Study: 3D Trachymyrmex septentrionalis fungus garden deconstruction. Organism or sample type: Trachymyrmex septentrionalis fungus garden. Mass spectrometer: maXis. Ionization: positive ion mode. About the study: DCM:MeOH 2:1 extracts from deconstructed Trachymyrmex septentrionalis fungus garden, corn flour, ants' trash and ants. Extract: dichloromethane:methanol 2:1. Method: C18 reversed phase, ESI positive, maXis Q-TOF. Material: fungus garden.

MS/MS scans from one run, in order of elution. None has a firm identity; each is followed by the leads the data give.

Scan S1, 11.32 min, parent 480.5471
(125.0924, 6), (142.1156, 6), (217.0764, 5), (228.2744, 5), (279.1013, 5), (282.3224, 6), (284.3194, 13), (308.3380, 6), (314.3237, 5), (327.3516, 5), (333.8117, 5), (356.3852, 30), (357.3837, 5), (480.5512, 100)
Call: Tentative composition C33H70N+. A better scan would help confirm this.

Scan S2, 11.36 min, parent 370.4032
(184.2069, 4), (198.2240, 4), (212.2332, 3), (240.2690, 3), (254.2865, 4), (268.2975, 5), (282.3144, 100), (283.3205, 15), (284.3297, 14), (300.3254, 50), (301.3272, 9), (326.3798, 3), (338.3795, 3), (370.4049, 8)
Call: Tentative composition C24H52NO+. A better scan would help confirm this.

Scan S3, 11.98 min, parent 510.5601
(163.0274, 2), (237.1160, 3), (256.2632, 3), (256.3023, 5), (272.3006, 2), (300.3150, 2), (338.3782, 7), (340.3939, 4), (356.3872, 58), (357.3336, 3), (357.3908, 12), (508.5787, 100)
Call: Tentative composition C34H72NO+. A better scan would help confirm this. Much of the strong signal is not assigned to this ion.

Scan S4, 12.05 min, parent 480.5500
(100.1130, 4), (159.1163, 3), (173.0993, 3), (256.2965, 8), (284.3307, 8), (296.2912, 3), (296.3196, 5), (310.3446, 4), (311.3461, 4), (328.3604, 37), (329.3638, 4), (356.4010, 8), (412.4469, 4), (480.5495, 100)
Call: Tentative composition C33H70N+.

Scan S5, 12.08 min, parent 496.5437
(111.1199, 3), (212.2382, 4), (226.8951, 4), (239.2312, 3), (274.8019, 3), (282.3200, 10), (283.3239, 4), (300.3258, 100) <C19H42NO+ loss of C14H28>, (301.3291, 25), (318.7970, 6), (332.7786, 3), (336.8055, 10), (415.8046, 4), (494.5659, 24)
Call: Tentative composition C33H70NO+. A better scan would help confirm this.

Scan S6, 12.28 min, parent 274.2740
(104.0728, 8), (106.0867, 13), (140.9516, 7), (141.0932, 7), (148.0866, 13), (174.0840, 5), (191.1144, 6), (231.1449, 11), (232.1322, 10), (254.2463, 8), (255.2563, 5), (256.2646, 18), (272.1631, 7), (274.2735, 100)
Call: The ion is C16H36NO2+.

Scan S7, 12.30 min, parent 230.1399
(107.0615, 25) <C6H7N2+ loss of C6H9N3>, (118.9413, 3), (124.0878, 38) <C6H10N3+ loss of C6H6N2>, (127.0330, 3), (131.0649, 2), (132.0625, 3), (147.0928, 3) <C9H11N2+ loss of C3H5N3>, (148.0881, 21) <C8H10N3+ loss of C4H6N2>, (149.0842, 17), (172.0908, 10), (189.0812, 3), (189.1131, 21) <C10H13N4+ loss of C2H3N>, (212.2375, 3), (230.1406, 100) <C12H16N5+ (precursor)>
Call: Tentative composition C12H16N5+. Another ion of the same compound would help confirm this.

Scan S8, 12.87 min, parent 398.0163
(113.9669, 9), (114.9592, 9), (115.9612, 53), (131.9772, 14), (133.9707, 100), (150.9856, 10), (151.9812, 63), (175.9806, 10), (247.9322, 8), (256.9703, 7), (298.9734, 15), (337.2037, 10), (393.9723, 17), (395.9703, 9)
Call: Likely inorganic or metal-containing ion.
